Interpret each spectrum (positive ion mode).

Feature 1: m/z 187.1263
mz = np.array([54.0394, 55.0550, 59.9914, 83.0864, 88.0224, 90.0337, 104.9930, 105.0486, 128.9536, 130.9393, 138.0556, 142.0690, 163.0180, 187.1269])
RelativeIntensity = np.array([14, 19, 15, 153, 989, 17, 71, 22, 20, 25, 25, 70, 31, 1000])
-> Fragments with one fitting formula: 83.0864 C6H11+. RT = 890 s

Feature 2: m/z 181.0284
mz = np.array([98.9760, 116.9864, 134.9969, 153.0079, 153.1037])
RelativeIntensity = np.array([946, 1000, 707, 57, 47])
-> Likely inorganic or metal-containing ion. RT = 891 s

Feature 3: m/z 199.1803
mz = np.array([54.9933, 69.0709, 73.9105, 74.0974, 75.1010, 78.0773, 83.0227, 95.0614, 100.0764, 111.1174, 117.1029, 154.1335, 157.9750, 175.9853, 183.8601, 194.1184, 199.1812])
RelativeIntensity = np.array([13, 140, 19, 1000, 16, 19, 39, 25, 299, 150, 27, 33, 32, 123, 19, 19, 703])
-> Fragments with one fitting formula: 111.1174 C8H15+, 100.0764 C5H10NO+, 74.0974 C4H12N+, 69.0709 C5H9+. RT = 887 s

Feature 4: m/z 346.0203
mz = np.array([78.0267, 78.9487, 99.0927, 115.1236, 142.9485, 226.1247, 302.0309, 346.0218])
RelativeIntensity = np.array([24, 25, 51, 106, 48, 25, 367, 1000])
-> Fragments with one fitting formula: 115.1236 C6H15N2+, 99.0927 C5H11N2+. RT = 892 s

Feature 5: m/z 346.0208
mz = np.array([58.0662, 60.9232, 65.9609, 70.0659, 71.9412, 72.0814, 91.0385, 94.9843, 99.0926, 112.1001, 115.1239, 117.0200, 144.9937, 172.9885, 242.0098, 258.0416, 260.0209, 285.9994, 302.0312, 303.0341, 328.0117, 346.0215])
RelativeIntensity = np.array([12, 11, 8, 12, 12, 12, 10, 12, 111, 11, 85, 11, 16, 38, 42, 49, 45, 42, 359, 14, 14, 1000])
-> Fragments with one fitting formula: 115.1239 C6H15N2+, 99.0926 C5H11N2+. RT = 881 s

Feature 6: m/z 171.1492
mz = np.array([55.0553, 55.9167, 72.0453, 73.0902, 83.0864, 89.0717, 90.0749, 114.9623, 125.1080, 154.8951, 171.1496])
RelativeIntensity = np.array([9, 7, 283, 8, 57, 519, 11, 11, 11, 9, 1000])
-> Fragments with one fitting formula: 89.0717 C3H9N2O+, 83.0864 C6H11+, 72.0453 C3H6NO+. RT = 884 s

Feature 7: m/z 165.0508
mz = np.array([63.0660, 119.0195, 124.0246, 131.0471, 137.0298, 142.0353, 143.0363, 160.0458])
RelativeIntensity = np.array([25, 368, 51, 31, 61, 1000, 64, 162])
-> Likely magnesium adduct ion: MgC6H9N2O2+. RT = 889 s

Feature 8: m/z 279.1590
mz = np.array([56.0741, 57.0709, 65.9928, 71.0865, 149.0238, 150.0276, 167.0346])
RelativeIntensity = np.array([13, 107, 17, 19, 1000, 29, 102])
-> Unassigned. RT = 893 s

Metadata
Organism: Bradyrhizobium
Instrument: Q Exactive
Study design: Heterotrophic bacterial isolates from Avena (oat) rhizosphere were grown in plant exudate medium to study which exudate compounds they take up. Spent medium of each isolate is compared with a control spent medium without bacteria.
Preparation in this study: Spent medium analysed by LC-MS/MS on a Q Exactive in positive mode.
Run details: method: Q Exactive, positive mode, LC-MS/MS; material: spent medium; strain: URHA0013; treatment: bacterial isolate incubation in plant exudates
Study: Avena isolates exudates uptake
MassIVE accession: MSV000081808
